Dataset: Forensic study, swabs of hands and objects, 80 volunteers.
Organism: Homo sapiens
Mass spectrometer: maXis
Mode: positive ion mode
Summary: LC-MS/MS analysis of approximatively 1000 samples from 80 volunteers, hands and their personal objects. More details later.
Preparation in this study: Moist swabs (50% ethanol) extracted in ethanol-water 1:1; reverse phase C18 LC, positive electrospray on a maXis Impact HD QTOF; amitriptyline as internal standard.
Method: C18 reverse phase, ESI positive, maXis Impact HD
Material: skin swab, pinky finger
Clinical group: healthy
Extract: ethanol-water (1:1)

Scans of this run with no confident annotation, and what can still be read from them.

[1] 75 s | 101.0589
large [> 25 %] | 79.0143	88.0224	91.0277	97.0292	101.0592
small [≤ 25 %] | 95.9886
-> Best ion formula, uncertain: C5H9O2+. This scan alone may not settle the call. Much of the strong signal is not assigned to this ion.

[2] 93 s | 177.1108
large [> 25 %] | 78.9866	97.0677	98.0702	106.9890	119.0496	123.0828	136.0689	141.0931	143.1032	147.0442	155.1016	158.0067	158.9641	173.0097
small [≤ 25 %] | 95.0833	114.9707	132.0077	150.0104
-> Best ion formula, uncertain: C8H17O4+. This spectrum alone may not be enough to confirm it. Much of the strong signal is not assigned to this ion.

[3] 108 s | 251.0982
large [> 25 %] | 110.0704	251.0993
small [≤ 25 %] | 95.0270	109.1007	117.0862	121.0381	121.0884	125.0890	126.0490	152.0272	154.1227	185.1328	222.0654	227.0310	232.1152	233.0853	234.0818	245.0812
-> The ion is C10H16N2NaO4+. This ion alone may not settle the call.

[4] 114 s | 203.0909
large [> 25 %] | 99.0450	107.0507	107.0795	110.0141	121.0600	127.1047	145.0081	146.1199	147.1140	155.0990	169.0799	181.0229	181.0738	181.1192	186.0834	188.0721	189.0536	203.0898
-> Best ion formula, uncertain: C9H15O5+. Much of the strong signal is not assigned to this ion.

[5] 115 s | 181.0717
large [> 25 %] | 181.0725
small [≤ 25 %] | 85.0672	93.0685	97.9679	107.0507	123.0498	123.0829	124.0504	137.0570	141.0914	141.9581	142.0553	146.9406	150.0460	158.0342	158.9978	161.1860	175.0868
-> [M+H]+ of C7H8N4O2; best candidate, uncertain: Theophylline, Cn1c(=O)c2[nH]cnc2n(C)c1=O.

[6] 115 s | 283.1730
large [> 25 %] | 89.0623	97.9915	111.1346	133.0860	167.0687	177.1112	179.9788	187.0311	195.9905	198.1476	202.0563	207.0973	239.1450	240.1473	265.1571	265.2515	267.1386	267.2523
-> Best ion formula, uncertain: C12H27O7+. This scan alone may not settle the call. Much of the strong signal is not assigned to this ion.

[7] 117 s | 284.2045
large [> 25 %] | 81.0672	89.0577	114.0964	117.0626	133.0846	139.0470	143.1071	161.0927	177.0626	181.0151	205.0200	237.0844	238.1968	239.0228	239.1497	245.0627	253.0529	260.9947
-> Unknown.

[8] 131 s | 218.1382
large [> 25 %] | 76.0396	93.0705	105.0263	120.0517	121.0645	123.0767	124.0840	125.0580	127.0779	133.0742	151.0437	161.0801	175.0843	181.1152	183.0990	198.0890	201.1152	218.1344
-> Best ion formula, uncertain: C10H20NO4+.

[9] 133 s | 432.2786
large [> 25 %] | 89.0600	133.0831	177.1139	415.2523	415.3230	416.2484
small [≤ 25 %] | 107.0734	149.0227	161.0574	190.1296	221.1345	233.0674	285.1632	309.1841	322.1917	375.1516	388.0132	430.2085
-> Mass differences fit NH3 to 415.2523. By mass alone: 89.0600 C4H9O2+. Commonly read as 89.0600 (polyethylene glycol unit), though other structures fit.

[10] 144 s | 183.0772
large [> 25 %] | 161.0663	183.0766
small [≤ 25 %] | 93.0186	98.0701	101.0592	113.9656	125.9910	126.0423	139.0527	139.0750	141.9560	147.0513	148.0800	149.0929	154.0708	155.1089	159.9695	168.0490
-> Best ion formula, uncertain: C6H16O4P+. This spectrum alone may not be enough to confirm it.

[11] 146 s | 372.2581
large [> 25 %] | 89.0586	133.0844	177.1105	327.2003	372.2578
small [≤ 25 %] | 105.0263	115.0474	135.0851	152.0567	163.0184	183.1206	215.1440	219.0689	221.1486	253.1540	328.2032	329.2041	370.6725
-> Mass differences fit C2H7N to 327.2003. By mass alone: 89.0586 C4H9O2+. Commonly read as 89.0586 (polyethylene glycol unit), though other structures fit.

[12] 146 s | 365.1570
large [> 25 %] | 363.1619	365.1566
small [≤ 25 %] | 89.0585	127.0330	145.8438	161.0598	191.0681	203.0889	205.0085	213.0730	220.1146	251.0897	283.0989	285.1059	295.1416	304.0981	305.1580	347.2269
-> By mass alone: 89.0585 C4H9O2+. Commonly read as 89.0585 (polyethylene glycol unit), though other structures fit.

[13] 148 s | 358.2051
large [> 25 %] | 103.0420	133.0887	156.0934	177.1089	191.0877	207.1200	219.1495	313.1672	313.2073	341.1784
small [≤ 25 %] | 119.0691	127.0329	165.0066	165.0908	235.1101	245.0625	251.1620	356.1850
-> Mass differences fit NH3 to 341.1784. By mass alone: 119.0691 C5H11O3+.

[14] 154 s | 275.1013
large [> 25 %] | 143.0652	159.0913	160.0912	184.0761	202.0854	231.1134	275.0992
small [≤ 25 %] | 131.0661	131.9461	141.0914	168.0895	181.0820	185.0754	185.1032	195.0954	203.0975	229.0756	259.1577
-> Ranked ion formulas (unconfirmed): C14H15N2O4+, score 0.54. The first would be C14H14N2O4 as [M+H]+. Assuming C14H15N2O4+: fragments: 231.1134 C13H15N2O2+, 202.0854 C12H12NO2+, 184.0761 C12H10NO+, 159.0913 C10H11N2+.

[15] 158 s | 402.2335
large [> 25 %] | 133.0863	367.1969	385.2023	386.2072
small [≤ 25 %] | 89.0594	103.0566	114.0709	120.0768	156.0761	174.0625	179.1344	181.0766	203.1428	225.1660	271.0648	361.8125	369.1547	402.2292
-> Mass differences fit H2O + NH3 to 367.1969. By mass alone: 133.0863 C6H13O3+, 89.0594 C4H9O2+. Commonly read as 133.0863 (polyethylene glycol unit), though other structures fit.
